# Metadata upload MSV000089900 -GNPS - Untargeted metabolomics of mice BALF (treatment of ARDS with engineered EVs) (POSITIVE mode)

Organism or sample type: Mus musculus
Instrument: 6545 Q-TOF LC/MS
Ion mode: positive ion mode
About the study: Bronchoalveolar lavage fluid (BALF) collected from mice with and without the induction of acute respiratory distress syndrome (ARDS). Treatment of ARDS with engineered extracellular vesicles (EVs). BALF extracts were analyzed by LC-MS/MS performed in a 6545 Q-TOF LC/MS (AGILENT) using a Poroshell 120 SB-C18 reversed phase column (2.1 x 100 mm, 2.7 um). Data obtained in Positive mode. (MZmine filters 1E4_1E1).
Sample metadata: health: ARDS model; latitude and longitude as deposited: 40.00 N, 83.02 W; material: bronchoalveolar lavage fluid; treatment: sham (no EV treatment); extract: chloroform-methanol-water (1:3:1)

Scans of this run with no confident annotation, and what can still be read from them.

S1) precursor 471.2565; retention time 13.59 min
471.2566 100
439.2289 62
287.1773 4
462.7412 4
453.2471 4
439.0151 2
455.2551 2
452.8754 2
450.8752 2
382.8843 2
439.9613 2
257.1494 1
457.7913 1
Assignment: Losses from the precursor: CH4O to 439.2289. Tentative formulas, best first: C22H40NaO9+ (34% of fragment height).

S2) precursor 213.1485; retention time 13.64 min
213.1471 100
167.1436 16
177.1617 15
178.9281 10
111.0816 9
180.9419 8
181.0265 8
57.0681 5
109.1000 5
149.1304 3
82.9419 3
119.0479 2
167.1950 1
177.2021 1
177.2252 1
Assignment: Ion formula C12H21O3+; adduct and structure open. A better scan would help confirm this.

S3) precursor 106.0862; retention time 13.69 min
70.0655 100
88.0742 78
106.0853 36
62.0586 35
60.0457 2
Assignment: Ion formula C4H12NO2+; adduct and structure open. A better scan would help confirm this.

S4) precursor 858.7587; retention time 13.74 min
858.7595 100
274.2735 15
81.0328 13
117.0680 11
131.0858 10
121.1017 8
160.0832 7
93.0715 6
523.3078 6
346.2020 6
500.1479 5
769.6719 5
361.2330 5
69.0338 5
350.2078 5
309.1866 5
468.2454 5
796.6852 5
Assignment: Unknown.

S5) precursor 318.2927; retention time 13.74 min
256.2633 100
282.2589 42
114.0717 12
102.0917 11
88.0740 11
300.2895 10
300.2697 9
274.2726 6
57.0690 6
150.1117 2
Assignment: No confident match or formula.

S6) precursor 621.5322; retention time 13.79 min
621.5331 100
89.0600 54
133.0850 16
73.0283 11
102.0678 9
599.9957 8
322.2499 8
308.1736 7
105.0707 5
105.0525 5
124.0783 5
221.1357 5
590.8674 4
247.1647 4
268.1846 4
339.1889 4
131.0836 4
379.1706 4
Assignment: No annotation.

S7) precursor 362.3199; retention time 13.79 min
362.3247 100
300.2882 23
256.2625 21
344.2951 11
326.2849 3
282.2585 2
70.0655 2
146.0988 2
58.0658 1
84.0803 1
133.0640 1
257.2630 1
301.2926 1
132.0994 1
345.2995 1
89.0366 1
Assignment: Unassigned.

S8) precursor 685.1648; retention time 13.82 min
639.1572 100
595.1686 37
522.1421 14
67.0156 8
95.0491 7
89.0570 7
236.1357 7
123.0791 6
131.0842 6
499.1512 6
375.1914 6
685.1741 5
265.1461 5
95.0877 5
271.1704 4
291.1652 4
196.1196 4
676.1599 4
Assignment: Losses from the precursor: CH2O2 to 639.1572.

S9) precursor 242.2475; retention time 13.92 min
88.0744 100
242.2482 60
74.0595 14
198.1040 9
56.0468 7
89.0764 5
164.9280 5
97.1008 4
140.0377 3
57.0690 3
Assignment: Tentative composition C15H32NO+. May be an in-source fragment.
Assigned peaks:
m/z 242.2482 C15H32NO+ precursor
m/z 97.1008 C7H13+
m/z 88.0744 C4H10NO+
m/z 74.0595 C3H8NO+

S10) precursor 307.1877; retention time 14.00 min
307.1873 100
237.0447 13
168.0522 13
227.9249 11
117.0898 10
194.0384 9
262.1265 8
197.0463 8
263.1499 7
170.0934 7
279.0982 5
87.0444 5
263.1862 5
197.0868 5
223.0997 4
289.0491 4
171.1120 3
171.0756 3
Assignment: Tentative composition C16H28NaO4+. This ion alone may not settle the call.

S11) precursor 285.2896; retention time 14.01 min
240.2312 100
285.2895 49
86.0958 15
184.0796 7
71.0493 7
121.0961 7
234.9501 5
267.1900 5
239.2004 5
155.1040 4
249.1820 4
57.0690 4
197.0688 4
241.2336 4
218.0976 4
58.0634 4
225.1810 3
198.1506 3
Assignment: C17H37N2O+; most likely C17H36N2O as [M+H]+. No structure assigned.
Assigned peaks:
m/z 285.2895 C17H37N2O+ precursor
m/z 240.2312 C15H30NO+ loss of C2H7N
m/z 86.0958 C5H12N+
m/z 71.0493 C4H7O+

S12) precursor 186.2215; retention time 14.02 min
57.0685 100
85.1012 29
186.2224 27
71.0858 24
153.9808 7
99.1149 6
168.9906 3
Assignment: Ion formula C12H28N+; adduct and structure open. A better scan would help confirm this.

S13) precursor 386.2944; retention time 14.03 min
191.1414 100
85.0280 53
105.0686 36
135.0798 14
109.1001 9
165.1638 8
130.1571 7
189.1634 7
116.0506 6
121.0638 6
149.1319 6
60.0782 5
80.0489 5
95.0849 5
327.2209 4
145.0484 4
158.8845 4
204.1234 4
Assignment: No annotation.

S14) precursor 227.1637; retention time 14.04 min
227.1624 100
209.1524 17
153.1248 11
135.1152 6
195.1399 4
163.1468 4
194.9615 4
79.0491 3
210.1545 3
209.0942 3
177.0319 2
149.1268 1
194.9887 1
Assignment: C13H23O3+; most likely C13H22O3 as [M+H]+. No structure assigned.

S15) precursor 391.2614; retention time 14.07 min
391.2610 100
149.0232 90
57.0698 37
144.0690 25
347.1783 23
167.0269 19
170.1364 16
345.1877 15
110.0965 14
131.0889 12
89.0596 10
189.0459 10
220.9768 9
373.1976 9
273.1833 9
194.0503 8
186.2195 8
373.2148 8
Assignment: No annotation.

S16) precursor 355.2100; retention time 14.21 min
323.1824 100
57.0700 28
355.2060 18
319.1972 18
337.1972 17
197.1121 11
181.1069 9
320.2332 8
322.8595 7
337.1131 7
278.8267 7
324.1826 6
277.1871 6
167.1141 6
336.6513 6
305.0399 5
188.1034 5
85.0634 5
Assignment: Losses from the precursor: H2O to 337.1972, CH4O to 323.1824. Tentative formulas, best first: C19H31O6+ (36% of fragment height). Under C19H31O6+: main product ions: 323.1824 C18H27O5+, 181.1069 C7H17O5+, 85.0634 C5H9O+, 57.0700 C4H9+.

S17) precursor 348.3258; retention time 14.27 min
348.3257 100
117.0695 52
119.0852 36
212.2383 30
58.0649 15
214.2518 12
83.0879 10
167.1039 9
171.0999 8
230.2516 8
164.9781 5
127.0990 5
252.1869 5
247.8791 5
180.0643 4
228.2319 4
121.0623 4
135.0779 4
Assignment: Tentative composition C23H42NO+.
Assigned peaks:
m/z 348.3257 C23H42NO+ precursor
m/z 228.2319 C14H30NO+
m/z 214.2518 C14H32N+
m/z 119.0852 C9H11+
m/z 117.0695 C9H9+
m/z 58.0649 C3H8N+

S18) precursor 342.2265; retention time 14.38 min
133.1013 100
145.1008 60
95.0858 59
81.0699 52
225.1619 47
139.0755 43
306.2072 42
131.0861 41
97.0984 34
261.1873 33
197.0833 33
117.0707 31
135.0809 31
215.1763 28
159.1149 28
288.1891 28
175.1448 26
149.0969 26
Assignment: Tentative composition C18H32NO5+.
Assigned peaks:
m/z 306.2072 C18H28NO3+ loss of 2 H2O
m/z 225.1619 C17H21+
m/z 145.1008 C11H13+
m/z 139.0755 C8H11O2+
m/z 135.0809 C9H11O+
m/z 133.1013 C10H13+
m/z 131.0861 C10H11+
m/z 95.0858 C7H11+
m/z 81.0699 C6H9+

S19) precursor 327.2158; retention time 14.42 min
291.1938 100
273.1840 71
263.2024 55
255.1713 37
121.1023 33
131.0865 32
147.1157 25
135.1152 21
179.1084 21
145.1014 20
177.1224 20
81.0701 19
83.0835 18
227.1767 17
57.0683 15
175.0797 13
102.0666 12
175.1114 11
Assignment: Ion formula C18H31O5+; adduct and structure open. A better scan would help confirm this.

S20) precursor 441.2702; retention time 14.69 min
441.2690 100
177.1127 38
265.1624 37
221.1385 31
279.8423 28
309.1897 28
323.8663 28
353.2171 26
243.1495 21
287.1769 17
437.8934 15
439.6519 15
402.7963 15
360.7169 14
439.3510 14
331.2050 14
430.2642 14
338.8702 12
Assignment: Tentative composition C20H41O10+. A better scan would help confirm this.

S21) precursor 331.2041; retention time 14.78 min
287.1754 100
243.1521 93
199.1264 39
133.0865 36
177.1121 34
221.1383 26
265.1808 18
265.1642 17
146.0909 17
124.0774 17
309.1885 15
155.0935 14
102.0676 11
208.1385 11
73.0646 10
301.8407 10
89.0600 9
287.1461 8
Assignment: Unknown.

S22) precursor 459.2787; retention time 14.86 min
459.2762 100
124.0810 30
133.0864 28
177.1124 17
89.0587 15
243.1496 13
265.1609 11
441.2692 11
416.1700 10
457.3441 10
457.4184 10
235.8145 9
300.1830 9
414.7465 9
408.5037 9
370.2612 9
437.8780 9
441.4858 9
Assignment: Tentative composition C20H43O11+.

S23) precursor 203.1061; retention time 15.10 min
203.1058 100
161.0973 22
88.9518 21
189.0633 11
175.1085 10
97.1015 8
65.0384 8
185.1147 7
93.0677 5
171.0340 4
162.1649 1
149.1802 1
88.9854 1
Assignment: Ion formula C13H15O2+; adduct and structure open. A better scan would help confirm this.

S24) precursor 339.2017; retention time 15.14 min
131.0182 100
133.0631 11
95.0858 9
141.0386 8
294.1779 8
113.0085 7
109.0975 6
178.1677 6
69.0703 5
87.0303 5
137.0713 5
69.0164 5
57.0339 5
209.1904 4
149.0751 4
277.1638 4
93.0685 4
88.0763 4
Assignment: Not annotated.

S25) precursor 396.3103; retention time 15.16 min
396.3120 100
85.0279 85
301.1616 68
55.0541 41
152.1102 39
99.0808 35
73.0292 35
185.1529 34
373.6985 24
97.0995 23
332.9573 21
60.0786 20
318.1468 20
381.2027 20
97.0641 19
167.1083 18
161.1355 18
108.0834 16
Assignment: Tentative composition C23H42NO4+.
